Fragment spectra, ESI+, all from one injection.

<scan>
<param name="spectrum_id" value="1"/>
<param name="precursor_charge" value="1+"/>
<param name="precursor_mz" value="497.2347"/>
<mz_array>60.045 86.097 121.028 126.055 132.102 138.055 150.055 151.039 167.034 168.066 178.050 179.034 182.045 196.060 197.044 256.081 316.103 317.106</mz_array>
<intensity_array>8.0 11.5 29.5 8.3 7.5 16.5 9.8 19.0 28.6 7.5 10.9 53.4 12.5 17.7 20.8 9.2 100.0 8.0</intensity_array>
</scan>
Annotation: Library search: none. No formula scored well. Small ions: 132.102 C6H14NO2+, 126.055 C6H8NO2+, 86.097 C5H12N+, 60.045 C2H6NO+. RT = 23 s

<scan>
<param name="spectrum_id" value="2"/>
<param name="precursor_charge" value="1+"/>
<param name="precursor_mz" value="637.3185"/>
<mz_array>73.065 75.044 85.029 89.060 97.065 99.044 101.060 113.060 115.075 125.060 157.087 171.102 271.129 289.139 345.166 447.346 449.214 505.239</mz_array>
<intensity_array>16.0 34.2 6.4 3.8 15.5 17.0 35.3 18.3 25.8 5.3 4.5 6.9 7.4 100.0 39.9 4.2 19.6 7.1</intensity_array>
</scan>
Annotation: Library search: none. Candidate ion formulas, none certain: C28H49N2O14+ (score 0.27, explains 97%). Small ions: 125.060 C7H9O2+, 101.060 C5H9O2+, 85.029 C4H5O2+, 75.044 C3H7O2+, 73.065 C4H9O+. RT = 34 s

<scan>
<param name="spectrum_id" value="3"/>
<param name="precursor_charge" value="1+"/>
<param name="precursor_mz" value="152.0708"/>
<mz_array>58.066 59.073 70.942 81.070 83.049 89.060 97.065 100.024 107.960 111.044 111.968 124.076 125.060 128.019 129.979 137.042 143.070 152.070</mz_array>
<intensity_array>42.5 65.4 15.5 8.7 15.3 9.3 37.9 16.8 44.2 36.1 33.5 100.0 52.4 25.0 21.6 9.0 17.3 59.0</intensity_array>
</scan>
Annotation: The ion is C8H10NO2+. RT = 43 s

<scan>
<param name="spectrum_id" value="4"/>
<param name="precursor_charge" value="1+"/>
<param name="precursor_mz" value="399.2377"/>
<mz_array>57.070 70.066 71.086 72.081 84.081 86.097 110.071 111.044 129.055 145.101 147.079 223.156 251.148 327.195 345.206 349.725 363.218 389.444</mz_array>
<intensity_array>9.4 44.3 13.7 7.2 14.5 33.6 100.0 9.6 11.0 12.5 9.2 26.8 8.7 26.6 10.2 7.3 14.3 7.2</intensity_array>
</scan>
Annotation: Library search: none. No formula scored well. Losses from the precursor: 2 H2O to 363.218, 3 H2O to 345.206. Small ions: 145.101 C11H13+, 129.055 C6H9O3+, 86.097 C5H12N+, 84.081 C5H10N+, 72.081 C4H10N+, 71.086 C5H11+, 70.066 C4H8N+, 57.070 C4H9+. Often a marker: 86.097 (leucine or isoleucine immonium), 70.066 (proline immonium); isomers are possible. RT = 47 s

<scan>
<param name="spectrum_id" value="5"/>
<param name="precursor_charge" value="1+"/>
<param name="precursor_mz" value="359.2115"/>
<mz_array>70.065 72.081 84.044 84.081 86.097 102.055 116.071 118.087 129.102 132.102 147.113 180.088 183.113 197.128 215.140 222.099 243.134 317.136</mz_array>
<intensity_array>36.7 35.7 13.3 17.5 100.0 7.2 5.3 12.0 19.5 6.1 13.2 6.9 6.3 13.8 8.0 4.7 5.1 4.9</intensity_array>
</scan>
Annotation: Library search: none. Candidate ion formulas, none certain: C16H31N4O3S+ (score 0.09, explains 84%). Small ions: 147.113 C6H15N2O2+, 118.087 C5H12NO2+, 116.071 C5H10NO2+, 102.055 C4H8NO2+, 86.097 C5H12N+, 84.081 C5H10N+, 84.044 C4H6NO+, 72.081 C4H10N+, 70.065 C4H8N+. Often a marker: 86.097 (leucine or isoleucine immonium), 84.081 (lysine or pipecolate immonium), 70.065 (proline immonium); isomers are possible. RT = 109 s

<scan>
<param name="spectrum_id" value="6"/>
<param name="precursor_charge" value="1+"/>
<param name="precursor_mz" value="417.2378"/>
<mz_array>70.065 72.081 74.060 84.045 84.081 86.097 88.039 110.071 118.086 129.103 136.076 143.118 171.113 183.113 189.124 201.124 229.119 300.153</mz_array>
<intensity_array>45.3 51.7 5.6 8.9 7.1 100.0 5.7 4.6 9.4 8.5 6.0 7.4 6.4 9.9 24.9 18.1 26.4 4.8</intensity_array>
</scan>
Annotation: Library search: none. Candidate ion formulas, none certain: C23H33N2O5+ (score 0.37, explains 94%). Small ions: 129.103 C6H13N2O+, 118.086 C5H12NO2+, 88.039 C3H6NO2+, 86.097 C5H12N+, 84.081 C5H10N+, 84.045 C4H6NO+, 74.060 C3H8NO+, 72.081 C4H10N+, 70.065 C4H8N+. Often a marker: 86.097 (leucine or isoleucine immonium), 70.065 (proline immonium); isomers are possible. RT = 115 s

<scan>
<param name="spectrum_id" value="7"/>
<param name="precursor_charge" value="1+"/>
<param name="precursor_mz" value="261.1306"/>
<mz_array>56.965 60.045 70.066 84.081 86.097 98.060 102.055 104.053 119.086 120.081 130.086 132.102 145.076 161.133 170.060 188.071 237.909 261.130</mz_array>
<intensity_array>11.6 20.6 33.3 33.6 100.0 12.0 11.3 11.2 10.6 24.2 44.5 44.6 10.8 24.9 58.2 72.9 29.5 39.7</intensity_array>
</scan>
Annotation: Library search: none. No formula scored well. Small ions: 161.133 C12H17+, 120.081 C8H10N+, 119.086 C9H11+, 102.055 C4H8NO2+, 86.097 C5H12N+, 84.081 C5H10N+, 70.066 C4H8N+, 60.045 C2H6NO+. Often a marker: 120.081 (phenylalanine immonium), 86.097 (leucine or isoleucine immonium), 84.081 (lysine or pipecolate immonium); isomers are possible. RT = 118 s

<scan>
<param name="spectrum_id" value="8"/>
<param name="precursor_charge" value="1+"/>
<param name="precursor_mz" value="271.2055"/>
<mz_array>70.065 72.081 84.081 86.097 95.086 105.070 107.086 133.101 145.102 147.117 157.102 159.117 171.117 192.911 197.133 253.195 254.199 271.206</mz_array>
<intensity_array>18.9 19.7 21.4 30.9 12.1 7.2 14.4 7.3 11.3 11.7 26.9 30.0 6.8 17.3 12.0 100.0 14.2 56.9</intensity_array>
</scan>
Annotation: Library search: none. No formula scored well. Losses from the precursor: H2O to 253.195. Small ions: 171.117 C13H15+, 159.117 C12H15+, 157.102 C12H13+, 147.117 C11H15+, 145.102 C11H13+, 133.101 C10H13+, 107.086 C8H11+, 105.070 C8H9+, 95.086 C7H11+, 70.065 C4H8N+. Often a marker: 70.065 (proline immonium); isomers are possible. RT = 130 s
